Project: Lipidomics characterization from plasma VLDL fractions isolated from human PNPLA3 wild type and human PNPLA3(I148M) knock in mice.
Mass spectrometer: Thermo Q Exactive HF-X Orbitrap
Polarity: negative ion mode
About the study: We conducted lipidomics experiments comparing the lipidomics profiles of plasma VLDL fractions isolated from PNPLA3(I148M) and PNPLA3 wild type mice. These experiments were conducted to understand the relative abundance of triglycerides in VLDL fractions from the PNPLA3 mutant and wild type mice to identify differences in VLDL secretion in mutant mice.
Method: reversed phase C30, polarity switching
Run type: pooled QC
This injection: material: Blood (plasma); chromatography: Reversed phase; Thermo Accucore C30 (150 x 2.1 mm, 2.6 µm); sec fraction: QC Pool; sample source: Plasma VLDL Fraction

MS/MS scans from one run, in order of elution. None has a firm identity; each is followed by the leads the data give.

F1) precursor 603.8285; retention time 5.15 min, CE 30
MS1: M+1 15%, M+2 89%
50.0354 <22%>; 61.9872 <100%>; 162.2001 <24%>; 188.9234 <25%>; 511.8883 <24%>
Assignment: Reads as inorganic or metal-containing ion.

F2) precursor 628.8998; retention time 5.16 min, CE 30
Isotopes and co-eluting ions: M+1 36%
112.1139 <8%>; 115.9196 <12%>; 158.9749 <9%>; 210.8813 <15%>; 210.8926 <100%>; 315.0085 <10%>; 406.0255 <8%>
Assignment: Reads as inorganic or metal-containing ion.

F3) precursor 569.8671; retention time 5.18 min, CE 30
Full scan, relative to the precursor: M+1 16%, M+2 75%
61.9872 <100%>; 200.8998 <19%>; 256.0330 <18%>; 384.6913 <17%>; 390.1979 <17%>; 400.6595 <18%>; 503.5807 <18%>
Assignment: Reads as inorganic or metal-containing ion.

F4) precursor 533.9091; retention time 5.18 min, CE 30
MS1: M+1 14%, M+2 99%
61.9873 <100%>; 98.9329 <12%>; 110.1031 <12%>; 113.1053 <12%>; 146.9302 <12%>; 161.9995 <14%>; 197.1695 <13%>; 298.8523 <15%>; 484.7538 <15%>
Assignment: Reads as inorganic or metal-containing ion.

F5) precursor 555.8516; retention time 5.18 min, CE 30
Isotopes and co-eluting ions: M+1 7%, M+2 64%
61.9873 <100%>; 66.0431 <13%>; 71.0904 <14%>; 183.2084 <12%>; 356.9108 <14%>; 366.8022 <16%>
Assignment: Reads as inorganic or metal-containing ion.

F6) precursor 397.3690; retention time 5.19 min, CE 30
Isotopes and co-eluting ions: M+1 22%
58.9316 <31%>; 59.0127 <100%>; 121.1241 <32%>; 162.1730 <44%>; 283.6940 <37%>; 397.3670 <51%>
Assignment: Tentative composition C25H49O3-. A better scan would help confirm this.

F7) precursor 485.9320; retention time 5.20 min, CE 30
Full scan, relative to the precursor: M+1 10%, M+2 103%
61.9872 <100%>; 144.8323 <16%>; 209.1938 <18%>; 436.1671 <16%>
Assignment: Reads as inorganic or metal-containing ion.

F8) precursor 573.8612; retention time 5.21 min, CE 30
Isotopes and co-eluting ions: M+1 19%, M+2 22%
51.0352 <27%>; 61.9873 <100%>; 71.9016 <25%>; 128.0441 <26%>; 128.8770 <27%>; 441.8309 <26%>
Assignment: Reads as inorganic or metal-containing ion.

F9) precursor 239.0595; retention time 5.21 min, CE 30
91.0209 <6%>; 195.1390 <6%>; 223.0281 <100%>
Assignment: Ranked ion formulas (unconfirmed): C8H15O6S-, score 0.56; C11H12ClN2O2-, score 0.16. If right, neutral C8H16O6S, [M-H]-.

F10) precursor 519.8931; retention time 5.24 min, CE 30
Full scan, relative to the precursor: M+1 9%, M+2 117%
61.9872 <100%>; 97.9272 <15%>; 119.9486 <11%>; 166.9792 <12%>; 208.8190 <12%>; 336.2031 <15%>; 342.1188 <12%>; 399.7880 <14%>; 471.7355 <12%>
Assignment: Reads as inorganic or metal-containing ion.

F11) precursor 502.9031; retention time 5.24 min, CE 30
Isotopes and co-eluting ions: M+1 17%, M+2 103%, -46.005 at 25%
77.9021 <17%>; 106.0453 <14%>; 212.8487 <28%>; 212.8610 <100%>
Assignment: Reads as inorganic or metal-containing ion.

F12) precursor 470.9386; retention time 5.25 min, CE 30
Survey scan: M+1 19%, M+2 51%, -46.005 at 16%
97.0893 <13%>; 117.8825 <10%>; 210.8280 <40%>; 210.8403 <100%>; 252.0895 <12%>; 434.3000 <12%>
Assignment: Reads as inorganic or metal-containing ion.

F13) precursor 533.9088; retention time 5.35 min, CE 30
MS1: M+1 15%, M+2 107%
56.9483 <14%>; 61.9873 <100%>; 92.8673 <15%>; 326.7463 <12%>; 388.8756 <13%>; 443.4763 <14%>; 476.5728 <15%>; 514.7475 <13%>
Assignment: Reads as inorganic or metal-containing ion.

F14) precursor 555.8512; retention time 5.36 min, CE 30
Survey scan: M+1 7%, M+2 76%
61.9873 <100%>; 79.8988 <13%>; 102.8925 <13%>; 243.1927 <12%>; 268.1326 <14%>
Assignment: Reads as inorganic or metal-containing ion.

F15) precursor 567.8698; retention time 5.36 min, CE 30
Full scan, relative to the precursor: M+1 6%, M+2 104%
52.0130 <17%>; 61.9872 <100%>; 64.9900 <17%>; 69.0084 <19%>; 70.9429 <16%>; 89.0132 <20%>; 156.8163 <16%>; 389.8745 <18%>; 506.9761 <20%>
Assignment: Reads as inorganic or metal-containing ion.
